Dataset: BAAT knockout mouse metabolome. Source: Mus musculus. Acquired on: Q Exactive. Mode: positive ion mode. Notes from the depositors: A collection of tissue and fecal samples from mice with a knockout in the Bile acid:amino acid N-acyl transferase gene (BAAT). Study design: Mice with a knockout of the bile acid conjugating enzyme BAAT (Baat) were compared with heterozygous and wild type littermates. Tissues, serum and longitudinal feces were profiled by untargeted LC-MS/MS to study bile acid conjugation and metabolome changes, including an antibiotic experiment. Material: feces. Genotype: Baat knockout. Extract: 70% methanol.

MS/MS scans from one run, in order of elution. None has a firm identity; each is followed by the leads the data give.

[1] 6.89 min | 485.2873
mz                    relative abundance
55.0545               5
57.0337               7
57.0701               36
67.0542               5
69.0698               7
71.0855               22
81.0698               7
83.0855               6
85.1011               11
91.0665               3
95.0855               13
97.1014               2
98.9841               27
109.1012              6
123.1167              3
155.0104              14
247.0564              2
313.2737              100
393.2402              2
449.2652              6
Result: A weak lead: LPG 16:0, C22H45O9P, [M+H]+. Estimated probability 0.67.
Peak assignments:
  55.0545 = C4H7+
  57.0337 = C3H5O+
  57.0701 = C4H9+
  67.0542 = C5H7+
  69.0698 = C5H9+
  71.0855 = C5H11+
  81.0698 = C6H9+
  83.0855 = C6H11+
  85.1011 = C6H13+
  95.0855 = C7H11+
  98.9841 = H4O4P+
  109.1012 = C8H13+
  155.0104 = C3H8O5P+
  313.2737 = C19H37O3+
  449.2652 = C22H42O7P+

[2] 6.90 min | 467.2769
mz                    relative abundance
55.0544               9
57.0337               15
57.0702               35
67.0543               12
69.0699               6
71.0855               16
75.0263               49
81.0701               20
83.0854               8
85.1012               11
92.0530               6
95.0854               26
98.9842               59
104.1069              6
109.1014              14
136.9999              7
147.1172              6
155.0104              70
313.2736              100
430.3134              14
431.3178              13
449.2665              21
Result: A weak lead: LPG 16:0, C22H45O9P, [M+H-H2O]+. This ion alone may not settle the call. Estimated probability 0.55.
Peak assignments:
  55.0544 = C4H7+
  57.0337 = C3H5O+
  57.0702 = C4H9+
  67.0543 = C5H7+
  69.0699 = C5H9+
  71.0855 = C5H11+
  81.0701 = C6H9+
  83.0854 = C6H11+
  85.1012 = C6H13+
  95.0854 = C7H11+
  98.9842 = H4O4P+
  109.1014 = C8H13+
  136.9999 = C3H6O4P+
  147.1172 = C11H15+
  155.0104 = C3H8O5P+
  313.2736 = C19H37O3+
  449.2665 = C22H42O7P+

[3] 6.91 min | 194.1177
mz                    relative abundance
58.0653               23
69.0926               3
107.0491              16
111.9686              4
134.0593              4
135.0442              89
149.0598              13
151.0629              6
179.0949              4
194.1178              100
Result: [M]+ of C11H16NO2; best candidate, uncertain: (4-carboxyphenyl)methyl-trimethylazanium, C[N+](C)(C)Cc1ccc(C(=O)O)cc1. Estimated probability 0.57.
Candidates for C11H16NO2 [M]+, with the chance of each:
  (4-carboxyphenyl)methyl-trimethylazanium, C[N+](C)(C)Cc1ccc(C(=O)O)cc1: 0.57
  (3-carboxyphenyl)methyl-trimethylazanium, C[N+](C)(C)Cc1cccc(C(=O)O)c1: 0.06
  not listed: 0.37
Peak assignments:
  58.0653 = C3H8N+
  107.0491 = C7H7O+
  134.0593 = C8H8NO+
  135.0442 = C8H7O2+
  149.0598 = C9H9O2+
  194.1178 = C11H16NO2+ precursor
